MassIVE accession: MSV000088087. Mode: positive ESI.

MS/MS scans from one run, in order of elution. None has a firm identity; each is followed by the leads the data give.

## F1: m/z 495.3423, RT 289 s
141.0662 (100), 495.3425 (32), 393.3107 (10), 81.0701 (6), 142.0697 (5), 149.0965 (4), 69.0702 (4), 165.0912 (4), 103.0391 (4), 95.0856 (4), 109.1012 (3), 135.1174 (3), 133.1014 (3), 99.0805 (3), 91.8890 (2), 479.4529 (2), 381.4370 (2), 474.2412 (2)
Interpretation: By mass alone: 141.0662 C6H9N2O2+, 81.0701 C6H9+. Tentative formulas, best first: C27H47N2O6+ (78% of fragment height).

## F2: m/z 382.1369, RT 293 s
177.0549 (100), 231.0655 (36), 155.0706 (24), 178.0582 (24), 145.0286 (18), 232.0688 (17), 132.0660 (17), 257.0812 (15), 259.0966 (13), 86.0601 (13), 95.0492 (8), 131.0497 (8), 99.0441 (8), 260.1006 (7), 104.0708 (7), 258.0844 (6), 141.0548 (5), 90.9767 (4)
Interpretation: C22H21O6+; most likely C22H20O6 as [M+H]+. No structure assigned. What was isolated is the M+1 isotope of that ion.

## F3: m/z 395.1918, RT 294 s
155.0705 (100, C8H11O3+), 99.0441 (29, C5H7O2+), 118.0500 (27), 95.0492 (25, C6H7O+), 81.0336 (19, C5H5O+), 125.0600 (17, C7H9O2+), 99.0805 (17, C6H11O+), 71.0858 (14, C5H11+), 81.0701 (13, C6H9+), 67.0546 (13, C5H7+), 317.2477 (12), 95.0857 (10, C7H11+), 272.2370 (10), 147.1171 (10, C11H15+), 177.0549 (10, C10H9O3+), 121.1013 (9, C9H13+), 133.1015 (9, C10H13+), 72.0447 (9)
Interpretation: C17H31O10+; most likely C17H30O10 as [M+H]+. No structure assigned. A better scan would help confirm this.
